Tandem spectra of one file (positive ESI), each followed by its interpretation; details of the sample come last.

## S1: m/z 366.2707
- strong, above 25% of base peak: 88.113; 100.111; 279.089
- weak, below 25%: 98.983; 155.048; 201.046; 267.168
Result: By mass alone: 100.111 C6H14N+, 88.113 C5H14N+. tR 67 s.

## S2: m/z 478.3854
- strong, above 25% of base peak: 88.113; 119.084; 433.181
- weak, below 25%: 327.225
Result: Ion formula C29H52NO4+; adduct and structure open. A better scan would help confirm this. tR 55 s.

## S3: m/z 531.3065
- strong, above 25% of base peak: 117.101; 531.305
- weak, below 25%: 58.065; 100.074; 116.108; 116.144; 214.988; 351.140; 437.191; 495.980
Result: By mass alone: 116.144 C7H18N+, 58.065 C3H8N+. tR 39 s.

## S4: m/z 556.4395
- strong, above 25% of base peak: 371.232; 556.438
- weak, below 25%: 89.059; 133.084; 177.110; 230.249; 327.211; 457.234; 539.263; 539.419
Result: Tentative composition C28H62NO9+. This spectrum alone may not be enough to confirm it. tR 52 s.

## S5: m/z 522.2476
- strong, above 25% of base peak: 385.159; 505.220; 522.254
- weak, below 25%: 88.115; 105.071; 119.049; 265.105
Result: Tentative formulas, best first: C28H35F3NO5+ (86% of fragment height). Top candidate: [M+NH4]+ of C28H31F3O5. If C28H35F3NO5+: peaks explained: 505.220 C28H32F3O5+, 385.159 C23H23F2O3+. Losses from the precursor: NH3 to 505.220. tR 57 s.

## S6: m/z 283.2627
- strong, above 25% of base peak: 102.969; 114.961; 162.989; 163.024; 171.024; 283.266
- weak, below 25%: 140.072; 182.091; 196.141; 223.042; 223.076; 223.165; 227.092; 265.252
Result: Tentative composition C18H35O2+. A better scan would help confirm this. Some main peaks are unassigned, so the spectrum may be mixed. tR 56 s.

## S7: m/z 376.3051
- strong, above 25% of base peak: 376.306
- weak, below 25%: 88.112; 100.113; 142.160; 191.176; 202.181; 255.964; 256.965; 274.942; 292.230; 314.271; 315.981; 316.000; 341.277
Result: By mass alone: 142.160 C9H20N+, 100.113 C6H14N+, 88.112 C5H14N+. tR 49 s.

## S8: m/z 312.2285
- strong, above 25% of base peak: 98.985 [H4O4P+]; 155.046 [C4H12O4P+]; 211.110 [C8H20O4P+]; 267.171 [C12H28O4P+ loss of C2H7N]; 312.228 [precursor]
- weak, below 25%: 80.975 [H2O3P+]
Result: Likely formula C14H31O4P ([M+NH4]+, ion C14H35NO4P+). Likely class: Organic phosphoric acids and derivatives. tR 61 s.
Chance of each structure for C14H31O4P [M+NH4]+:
  dibutyl hexyl phosphate, CCCCCCOP(=O)(OCCCC)OCCCC: 11%
  butyl ethyl octyl phosphate, CCCCCCCCOP(=O)(OCC)OCCCC: 4%
  none of these: 85%

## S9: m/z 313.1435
- strong, above 25% of base peak: 91.055 [C7H7+]; 149.022 [C8H5O3+]; 205.087 [C12H13O3+]; 313.142 [precursor]
- weak, below 25%: 65.039 [C5H5+]; 98.979; 121.031; 192.958; 239.066; 271.933
Result: Likely Benzyl butyl phthalate, CCCCOC(=O)c1ccccc1C(=O)OCc1ccccc1 or a close isomer (C19H20O4, [M+H]+). Likely class: Benzene and substituted derivatives. tR 55 s.
Chance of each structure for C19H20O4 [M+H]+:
  Benzyl butyl phthalate, CCCCOC(=O)c1ccccc1C(=O)OCc1ccccc1: 45%
  none of these: 55%

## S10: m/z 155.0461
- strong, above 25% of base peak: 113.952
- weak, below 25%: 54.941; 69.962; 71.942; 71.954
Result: Likely inorganic or metal-containing ion. tR 60 s.

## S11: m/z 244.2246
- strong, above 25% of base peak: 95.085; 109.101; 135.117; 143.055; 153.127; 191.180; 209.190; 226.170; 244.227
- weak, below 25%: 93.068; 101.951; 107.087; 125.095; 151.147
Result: Tentative formulas, best first: C14H30NO2+ (40% of fragment height). tR 51 s.

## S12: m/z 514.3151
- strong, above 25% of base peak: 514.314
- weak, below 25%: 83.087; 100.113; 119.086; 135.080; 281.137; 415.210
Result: Tentative formulas, best first: C30H44NO6+ (100% of fragment height). If C30H44NO6+: main product ions: 415.210 C24H31O6+, 281.137 C15H21O5+, 135.080 C9H11O+, 119.086 C9H11+, 100.113 C6H14N+, 83.087 C6H11+. tR 39 s.

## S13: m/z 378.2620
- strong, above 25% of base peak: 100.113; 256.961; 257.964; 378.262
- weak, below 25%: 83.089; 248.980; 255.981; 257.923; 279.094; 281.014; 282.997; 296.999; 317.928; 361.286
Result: Tentative composition C22H36NO4+. A better scan would help confirm this. Some main peaks are unassigned, so the spectrum may be mixed. tR 69 s.

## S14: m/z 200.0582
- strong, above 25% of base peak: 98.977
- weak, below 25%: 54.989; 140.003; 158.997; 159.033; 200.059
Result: Likely calcium adduct ion: CaC7H14NO3+. tR 58 s.

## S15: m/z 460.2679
- strong, above 25% of base peak: 119.086 [C9H11+]; 415.212 [C24H31O6+ loss of C2H7N]; 460.269 [precursor]
- weak, below 25%: 135.081 [C9H11O+]; 281.138 [C15H21O5+]
Result: Tentative composition C26H38NO6+. tR 41 s.

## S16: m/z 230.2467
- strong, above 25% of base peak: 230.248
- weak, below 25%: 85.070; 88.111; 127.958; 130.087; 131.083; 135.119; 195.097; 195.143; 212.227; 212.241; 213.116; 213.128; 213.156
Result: Tentative composition C14H32NO+. This spectrum alone may not be enough to confirm it. tR 56 s.

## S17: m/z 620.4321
- strong, above 25% of base peak: 88.113; 620.426
- weak, below 25%: 102.131; 133.090; 277.211; 354.273; 354.288; 603.414 [C32H59O10+ loss of NH3]; 618.372
Result: Tentative composition C32H62NO10+. A better scan would help confirm this. tR 70 s.

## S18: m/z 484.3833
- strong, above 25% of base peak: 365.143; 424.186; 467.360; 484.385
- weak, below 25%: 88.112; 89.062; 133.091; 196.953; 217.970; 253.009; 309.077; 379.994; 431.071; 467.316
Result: Tentative composition C24H54NO8+. A better scan would help confirm this. tR 60 s.

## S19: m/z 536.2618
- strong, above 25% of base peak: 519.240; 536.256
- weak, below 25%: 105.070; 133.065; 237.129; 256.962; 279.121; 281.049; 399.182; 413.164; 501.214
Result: Losses from the precursor: NH3 to 519.240. By mass alone: 105.070 C8H9+. tR 70 s.

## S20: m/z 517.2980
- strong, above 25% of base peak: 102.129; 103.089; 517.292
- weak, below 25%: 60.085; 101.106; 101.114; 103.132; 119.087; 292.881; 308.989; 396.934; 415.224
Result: By mass alone: 119.087 C9H11+, 102.129 C6H16N+, 101.106 C5H13N2+. tR 41 s.

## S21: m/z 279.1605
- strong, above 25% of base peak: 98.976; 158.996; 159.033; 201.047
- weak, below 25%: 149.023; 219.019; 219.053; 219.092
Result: Likely calcium adduct ion: CaC10H27N2O4+. tR 54 s.

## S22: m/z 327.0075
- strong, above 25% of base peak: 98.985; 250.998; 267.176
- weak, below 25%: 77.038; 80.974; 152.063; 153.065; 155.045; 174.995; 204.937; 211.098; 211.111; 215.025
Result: Ion formula C9H19Cl3O4P+; adduct and structure open. tR 60 s.

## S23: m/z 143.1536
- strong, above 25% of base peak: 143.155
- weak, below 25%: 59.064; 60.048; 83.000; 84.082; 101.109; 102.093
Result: Tentative composition C8H19N2+. This ion alone may not settle the call. tR 50 s.

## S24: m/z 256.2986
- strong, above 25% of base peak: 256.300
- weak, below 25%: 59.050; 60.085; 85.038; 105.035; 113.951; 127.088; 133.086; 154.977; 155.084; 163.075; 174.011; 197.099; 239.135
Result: Ion formula C17H38N+; adduct and structure open. A better scan would help confirm this. tR 68 s.

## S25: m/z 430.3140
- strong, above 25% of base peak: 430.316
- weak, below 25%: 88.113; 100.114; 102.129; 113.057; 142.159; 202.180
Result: Tentative formulas, best first: C23H44NO6+ (79% of fragment height). By mass alone: 142.159 C9H20N+, 102.129 C6H16N+, 88.113 C5H14N+. tR 75 s.

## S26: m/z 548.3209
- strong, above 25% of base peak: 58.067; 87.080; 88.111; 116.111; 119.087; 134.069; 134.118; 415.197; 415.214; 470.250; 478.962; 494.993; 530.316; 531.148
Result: By mass alone: 134.118 C6H16NO2+, 88.111 C5H14N+. tR 42 s.

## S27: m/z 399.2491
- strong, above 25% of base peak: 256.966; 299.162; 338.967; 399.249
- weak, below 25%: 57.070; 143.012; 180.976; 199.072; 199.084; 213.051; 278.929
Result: Tentative composition C18H40O7P+. tR 52 s.

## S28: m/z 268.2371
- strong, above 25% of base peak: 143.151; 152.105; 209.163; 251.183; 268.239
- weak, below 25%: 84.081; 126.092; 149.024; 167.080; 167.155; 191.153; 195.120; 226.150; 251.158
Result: Losses from the precursor: C3H9N to 209.163. By mass alone: 167.155 C10H19N2+, 84.081 C5H10N+. Possible markers: 84.081 (lysine or pipecolate immonium). tR 54 s.

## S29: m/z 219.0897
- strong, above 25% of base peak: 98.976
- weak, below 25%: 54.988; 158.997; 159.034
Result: Likely metal adduct ion. tR 53 s.

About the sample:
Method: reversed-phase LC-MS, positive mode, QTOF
Run type: standard
Material: lipid standards
Title: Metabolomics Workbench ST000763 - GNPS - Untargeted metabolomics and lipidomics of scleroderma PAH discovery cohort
